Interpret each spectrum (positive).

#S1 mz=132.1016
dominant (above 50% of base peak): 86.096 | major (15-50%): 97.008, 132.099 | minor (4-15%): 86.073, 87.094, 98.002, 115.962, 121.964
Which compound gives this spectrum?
Ion C6H14NO2+, likely [M+H]+ of C6H13NO2; structure open. Likely class: Carboxylic acids and derivatives. A better scan would help confirm this. RT = 7.7 min.
Peaks: 86.096 C5H12N+ (CH2O2 lost)
Ranked candidates for C6H13NO2 [M+H]+: Leucine, CC(C)CC(N)C(=O)O (0.47) | Isoleucine, CCC(C)C(N)C(=O)O (0.06) | none of these (0.47)

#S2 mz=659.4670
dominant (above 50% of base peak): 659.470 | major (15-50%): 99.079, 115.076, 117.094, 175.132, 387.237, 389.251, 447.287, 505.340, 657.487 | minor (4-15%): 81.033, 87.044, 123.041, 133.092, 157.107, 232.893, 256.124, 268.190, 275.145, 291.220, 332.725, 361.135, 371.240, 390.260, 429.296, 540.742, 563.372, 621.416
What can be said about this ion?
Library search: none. No confident formula. Small ions: 87.044 C4H7O2+, 81.033 C5H5O+. RT = 7.7 min

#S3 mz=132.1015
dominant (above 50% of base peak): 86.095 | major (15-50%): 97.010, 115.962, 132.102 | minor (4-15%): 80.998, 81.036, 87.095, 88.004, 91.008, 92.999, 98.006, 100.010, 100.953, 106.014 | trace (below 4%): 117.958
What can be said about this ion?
Ion formula C6H14NO2+; adduct and structure open. A better scan would help confirm this. Some main peaks are unassigned, so the spectrum may be mixed. RT = 7.7 min

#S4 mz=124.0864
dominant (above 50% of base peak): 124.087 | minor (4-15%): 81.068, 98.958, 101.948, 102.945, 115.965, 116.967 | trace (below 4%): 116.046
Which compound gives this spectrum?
Ion formula C6H10N3+; adduct and structure open. A better scan would help confirm this. RT = 7.7 min

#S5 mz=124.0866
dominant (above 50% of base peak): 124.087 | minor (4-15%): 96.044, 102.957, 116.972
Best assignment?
Ion formula C6H10N3+; adduct and structure open. A better scan would help confirm this. RT = 7.7 min

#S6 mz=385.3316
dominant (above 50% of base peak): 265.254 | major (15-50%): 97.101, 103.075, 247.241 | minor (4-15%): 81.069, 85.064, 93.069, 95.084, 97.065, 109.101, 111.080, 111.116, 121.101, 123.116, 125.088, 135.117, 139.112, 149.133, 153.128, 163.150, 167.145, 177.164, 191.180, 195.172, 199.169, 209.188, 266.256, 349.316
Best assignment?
Ion C23H45O4+, likely [M+H]+ of C23H44O4; structure open. RT = 7.7 min

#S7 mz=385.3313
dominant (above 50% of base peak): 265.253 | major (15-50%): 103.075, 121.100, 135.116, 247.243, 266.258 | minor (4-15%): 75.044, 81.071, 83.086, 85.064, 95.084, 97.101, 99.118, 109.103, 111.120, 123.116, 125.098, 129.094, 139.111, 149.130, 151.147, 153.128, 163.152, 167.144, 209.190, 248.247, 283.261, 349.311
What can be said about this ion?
Ion formula C23H45O4+; adduct and structure open. A better scan would help confirm this. RT = 7.8 min

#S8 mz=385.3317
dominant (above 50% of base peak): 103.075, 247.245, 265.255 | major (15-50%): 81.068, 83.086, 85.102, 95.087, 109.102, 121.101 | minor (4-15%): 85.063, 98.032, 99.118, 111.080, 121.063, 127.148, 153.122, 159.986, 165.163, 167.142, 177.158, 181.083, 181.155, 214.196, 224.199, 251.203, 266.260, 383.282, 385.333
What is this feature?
Ion formula probably C23H45O4+. RT = 7.8 min

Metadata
Organism or sample type: Homo sapiens
Mass spectrometer: maXis
Preparation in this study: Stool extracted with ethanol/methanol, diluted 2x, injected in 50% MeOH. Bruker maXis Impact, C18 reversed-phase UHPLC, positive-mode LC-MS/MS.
Sample: extract: 90% EtOH; clinical group: vaginal birth; treatment: antibiotic use within <1 week; material: stool
Project: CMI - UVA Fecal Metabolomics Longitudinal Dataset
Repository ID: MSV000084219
